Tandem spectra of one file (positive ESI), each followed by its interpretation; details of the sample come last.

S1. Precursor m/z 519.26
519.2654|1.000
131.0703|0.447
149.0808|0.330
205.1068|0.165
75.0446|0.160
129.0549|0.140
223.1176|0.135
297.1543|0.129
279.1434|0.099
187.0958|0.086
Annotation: By mass alone: 131.0703 C6H11O3+, 129.0549 C6H9O3+, 75.0446 C3H7O2+. RT = 2.4 min

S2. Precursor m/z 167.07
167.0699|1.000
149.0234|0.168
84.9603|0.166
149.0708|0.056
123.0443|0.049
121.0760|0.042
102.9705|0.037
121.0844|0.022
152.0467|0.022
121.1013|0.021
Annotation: By mass alone: 123.0443 C7H7O2+, 121.0760 C7H9N2+. RT = 2.4 min

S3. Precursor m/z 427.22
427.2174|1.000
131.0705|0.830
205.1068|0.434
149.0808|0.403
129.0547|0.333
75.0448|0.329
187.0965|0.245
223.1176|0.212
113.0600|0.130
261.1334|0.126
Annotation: By mass alone: 131.0705 C6H11O3+, 129.0547 C6H9O3+, 113.0600 C6H9O2+, 75.0448 C3H7O2+. RT = 2.4 min

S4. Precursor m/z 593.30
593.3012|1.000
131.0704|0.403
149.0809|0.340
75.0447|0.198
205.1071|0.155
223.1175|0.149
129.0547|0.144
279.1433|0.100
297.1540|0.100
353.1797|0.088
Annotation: By mass alone: 131.0704 C6H11O3+, 129.0547 C6H9O3+, 75.0447 C3H7O2+. RT = 2.4 min

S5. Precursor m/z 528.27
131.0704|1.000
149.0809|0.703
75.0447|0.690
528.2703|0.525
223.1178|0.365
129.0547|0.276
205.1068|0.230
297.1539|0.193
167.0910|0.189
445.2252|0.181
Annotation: By mass alone: 131.0704 C6H11O3+, 129.0547 C6H9O3+, 75.0447 C3H7O2+. RT = 2.5 min

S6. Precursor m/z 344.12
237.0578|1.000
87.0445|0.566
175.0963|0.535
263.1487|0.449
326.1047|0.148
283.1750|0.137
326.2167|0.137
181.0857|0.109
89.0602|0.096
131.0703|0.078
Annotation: By mass alone: 131.0703 C6H11O3+, 89.0602 C4H9O2+, 87.0445 C4H7O2+. RT = 2.3 min

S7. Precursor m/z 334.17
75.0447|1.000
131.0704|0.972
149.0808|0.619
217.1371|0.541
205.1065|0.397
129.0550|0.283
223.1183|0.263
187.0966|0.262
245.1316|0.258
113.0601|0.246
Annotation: By mass alone: 131.0704 C6H11O3+, 129.0550 C6H9O3+, 113.0601 C6H9O2+, 75.0447 C3H7O2+. RT = 2.4 min

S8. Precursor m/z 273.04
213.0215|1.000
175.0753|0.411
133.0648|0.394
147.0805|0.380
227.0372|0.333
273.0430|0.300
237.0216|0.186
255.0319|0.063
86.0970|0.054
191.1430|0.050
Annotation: No annotation. RT = 2.4 min

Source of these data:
Organism or sample type: Homo sapiens
MS platform: Q Exactive
Run details: material: feces; method: Q Exactive
Study: AMG SeedGrant
MassIVE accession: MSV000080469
